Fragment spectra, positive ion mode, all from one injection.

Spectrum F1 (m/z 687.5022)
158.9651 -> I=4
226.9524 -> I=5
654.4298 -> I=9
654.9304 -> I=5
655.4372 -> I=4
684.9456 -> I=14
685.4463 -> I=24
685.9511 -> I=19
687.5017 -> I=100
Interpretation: Likely inorganic or metal-containing ion. (p = 0.80). RT 22.2 min.

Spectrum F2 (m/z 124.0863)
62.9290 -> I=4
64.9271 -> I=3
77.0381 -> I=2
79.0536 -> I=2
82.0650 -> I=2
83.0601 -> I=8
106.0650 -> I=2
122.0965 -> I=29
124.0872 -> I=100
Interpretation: Fragments with one fitting formula: 83.0601 C4H7N2+, 82.0650 C5H8N+, 79.0536 C6H7+, 77.0381 C6H5+. No formula scored well. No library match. RT 22.2 min.

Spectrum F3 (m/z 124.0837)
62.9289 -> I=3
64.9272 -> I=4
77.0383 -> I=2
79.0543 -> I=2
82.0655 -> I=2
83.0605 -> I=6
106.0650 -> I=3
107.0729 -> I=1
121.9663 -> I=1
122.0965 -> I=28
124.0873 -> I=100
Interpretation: No formula scored well. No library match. RT 22.3 min.

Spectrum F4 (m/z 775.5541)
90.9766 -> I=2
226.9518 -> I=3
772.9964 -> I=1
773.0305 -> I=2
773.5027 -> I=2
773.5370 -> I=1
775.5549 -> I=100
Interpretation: Ion formula probably C40H80NaO12+. Another ion of the same compound would help confirm this. RT 22.4 min.

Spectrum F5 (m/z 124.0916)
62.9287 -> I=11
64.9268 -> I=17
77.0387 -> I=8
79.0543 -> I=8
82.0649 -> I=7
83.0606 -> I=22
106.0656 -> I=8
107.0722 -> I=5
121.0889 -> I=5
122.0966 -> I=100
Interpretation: No formula scored well. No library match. RT 22.4 min.

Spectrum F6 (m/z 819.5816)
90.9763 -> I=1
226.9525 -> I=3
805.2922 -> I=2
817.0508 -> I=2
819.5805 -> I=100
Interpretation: Ion formula probably C42H84NaO13+. Another ion of the same compound would help confirm this. RT 22.5 min.

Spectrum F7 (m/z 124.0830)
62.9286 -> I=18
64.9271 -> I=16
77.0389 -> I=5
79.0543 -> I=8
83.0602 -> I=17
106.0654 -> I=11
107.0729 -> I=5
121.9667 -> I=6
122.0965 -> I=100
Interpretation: No formula scored well. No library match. RT 22.6 min.

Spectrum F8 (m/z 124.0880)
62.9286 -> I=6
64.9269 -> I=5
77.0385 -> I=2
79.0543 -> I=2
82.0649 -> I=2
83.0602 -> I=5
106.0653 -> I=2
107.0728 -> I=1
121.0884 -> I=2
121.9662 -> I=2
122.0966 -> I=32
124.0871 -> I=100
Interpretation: Ion formula probably C6H10N3+. RT 22.7 min.

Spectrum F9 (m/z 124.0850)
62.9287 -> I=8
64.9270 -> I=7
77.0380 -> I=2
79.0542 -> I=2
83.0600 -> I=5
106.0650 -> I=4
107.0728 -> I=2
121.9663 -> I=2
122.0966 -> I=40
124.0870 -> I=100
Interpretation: Fragments with one fitting formula: 83.0600 C4H7N2+, 77.0380 C6H5+. No formula scored well. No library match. RT 22.9 min.

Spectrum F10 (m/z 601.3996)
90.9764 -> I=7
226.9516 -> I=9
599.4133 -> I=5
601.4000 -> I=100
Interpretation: Ion formula probably C41H54NaO2+. Another ion of the same compound would help confirm this. RT 23.1 min.

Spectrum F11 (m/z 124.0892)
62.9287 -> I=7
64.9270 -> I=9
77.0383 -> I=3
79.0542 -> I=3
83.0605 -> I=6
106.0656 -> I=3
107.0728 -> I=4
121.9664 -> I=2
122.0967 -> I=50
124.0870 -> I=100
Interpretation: Fragments with one fitting formula: 79.0542 C6H7+. No formula scored well. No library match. RT 23.3 min.

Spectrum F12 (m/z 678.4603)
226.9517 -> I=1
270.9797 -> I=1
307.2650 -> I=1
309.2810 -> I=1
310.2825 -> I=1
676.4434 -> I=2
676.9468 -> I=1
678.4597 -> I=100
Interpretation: Ion formula probably C39H60N5O5+. A better scan would help confirm this. RT 23.3 min.

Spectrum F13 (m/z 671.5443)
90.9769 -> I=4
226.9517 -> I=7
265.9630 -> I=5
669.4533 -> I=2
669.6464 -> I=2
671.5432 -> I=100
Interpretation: Likely inorganic or metal-containing ion. (p = 0.80). RT 23.5 min.

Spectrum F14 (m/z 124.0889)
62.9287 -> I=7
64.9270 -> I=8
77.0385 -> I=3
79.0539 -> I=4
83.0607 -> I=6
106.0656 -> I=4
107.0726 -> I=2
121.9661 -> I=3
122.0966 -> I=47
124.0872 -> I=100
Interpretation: Fragments with one fitting formula: 83.0607 C4H7N2+, 79.0539 C6H7+. No formula scored well. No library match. RT 23.6 min.

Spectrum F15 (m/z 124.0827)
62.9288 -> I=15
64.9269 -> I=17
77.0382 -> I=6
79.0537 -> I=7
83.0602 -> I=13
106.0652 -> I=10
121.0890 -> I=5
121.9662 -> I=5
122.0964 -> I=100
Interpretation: No formula scored well. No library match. RT 24.0 min.

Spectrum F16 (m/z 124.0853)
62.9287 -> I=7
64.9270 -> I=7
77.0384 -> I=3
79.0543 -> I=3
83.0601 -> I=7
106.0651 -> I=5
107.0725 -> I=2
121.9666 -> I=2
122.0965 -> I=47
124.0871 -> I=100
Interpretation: Fragments with one fitting formula: 83.0601 C4H7N2+, 79.0543 C6H7+, 77.0384 C6H5+. No formula scored well. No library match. RT 24.0 min.

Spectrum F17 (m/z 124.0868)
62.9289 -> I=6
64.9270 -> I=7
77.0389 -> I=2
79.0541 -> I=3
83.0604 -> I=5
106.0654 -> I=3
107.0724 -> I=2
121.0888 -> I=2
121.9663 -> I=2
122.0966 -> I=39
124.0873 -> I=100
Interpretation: Ion formula probably C6H10N3+. This spectrum alone may not be enough to confirm it. RT 24.2 min.

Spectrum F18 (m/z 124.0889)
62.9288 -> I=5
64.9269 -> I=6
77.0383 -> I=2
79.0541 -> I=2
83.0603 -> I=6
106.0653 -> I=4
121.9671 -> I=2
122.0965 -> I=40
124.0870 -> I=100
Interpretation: Fragments with one fitting formula: 79.0541 C6H7+. No formula scored well. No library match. RT 24.2 min.

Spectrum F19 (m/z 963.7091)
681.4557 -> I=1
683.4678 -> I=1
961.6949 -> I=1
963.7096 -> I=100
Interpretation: Ion formula probably C54H100NaO12+. A better scan would help confirm this. RT 24.3 min.

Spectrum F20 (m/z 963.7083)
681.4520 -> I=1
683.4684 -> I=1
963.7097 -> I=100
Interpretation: Ion formula probably C54H100NaO12+. A better scan would help confirm this. RT 24.3 min.

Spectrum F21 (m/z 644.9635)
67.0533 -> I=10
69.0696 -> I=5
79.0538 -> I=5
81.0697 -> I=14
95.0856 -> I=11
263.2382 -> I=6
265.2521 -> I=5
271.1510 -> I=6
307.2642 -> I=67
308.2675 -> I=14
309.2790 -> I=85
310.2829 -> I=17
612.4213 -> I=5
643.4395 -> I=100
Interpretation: Fragments with one fitting formula: 95.0856 C7H11+, 81.0697 C6H9+, 69.0696 C5H9+. No formula scored well. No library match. RT 24.6 min.

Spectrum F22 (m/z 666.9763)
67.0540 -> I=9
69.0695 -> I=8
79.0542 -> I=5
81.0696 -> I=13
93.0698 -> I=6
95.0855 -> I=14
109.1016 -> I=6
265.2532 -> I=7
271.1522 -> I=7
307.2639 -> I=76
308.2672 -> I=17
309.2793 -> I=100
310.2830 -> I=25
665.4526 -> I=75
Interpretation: Fragments with one fitting formula: 109.1016 C8H13+, 95.0855 C7H11+, 93.0698 C7H9+, 81.0696 C6H9+, 79.0542 C6H7+, 69.0695 C5H9+, 67.0540 C5H7+. No formula scored well. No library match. RT 24.7 min.

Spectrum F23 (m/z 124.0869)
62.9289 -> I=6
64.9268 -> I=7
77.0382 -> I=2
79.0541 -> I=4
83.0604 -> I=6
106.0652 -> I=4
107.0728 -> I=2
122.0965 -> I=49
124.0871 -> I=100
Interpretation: Ion formula probably C6H10N3+. This spectrum alone may not be enough to confirm it. RT 24.8 min.

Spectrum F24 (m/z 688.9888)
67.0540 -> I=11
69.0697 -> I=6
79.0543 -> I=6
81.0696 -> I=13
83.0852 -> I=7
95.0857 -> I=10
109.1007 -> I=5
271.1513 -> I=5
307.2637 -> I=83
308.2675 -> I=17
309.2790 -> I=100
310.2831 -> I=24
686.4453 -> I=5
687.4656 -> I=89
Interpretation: Fragments with one fitting formula: 109.1007 C8H13+, 95.0857 C7H11+, 83.0852 C6H11+, 81.0696 C6H9+, 79.0543 C6H7+, 69.0697 C5H9+, 67.0540 C5H7+. No formula scored well. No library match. RT 24.8 min.

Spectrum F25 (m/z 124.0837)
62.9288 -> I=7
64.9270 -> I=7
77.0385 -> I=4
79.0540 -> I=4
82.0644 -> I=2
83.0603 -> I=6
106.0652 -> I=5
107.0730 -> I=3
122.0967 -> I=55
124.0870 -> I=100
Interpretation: No formula scored well. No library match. RT 24.9 min.

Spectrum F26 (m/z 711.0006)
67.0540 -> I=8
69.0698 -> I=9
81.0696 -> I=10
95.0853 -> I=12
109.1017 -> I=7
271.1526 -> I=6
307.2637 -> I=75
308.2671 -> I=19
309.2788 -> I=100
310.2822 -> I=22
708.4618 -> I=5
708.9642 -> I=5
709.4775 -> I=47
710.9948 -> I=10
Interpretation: Fragments with one fitting formula: 109.1017 C8H13+, 95.0853 C7H11+, 81.0696 C6H9+, 69.0698 C5H9+, 67.0540 C5H7+. No formula scored well. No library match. RT 25.0 min.

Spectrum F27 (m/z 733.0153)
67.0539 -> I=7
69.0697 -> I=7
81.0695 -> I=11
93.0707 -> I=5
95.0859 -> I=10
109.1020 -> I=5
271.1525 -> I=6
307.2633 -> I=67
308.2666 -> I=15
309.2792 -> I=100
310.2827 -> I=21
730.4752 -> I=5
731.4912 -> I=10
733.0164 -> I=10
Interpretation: Fragments with one fitting formula: 109.1020 C8H13+, 95.0859 C7H11+, 81.0695 C6H9+, 69.0697 C5H9+, 67.0539 C5H7+. No formula scored well. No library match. RT 25.1 min.

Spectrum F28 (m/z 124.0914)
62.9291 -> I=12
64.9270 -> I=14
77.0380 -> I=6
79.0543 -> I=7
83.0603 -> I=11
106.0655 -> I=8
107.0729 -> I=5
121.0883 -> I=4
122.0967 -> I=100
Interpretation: No formula scored well. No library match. RT 25.2 min.

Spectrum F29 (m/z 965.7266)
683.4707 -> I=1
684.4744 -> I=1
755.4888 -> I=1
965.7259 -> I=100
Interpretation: Ion formula probably C54H102NaO12+. A better scan would help confirm this. RT 25.2 min.

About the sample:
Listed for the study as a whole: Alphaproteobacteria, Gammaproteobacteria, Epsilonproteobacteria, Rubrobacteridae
Instrument: maXis
Study design: Sixty difficult-to-grow marine and terrestrial bacterial strains from four phyla were cultivated and their intracellular metabolomes profiled by LC-MS/MS. The aim was to compare metabolic potential across strains and phyla and pre-select promising producers of novel natural products. The design has one extract per strain and no treatment groups.
Method: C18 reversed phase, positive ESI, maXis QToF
Material: bacterial cells
Extract: acetone extract of biomass
Dataset: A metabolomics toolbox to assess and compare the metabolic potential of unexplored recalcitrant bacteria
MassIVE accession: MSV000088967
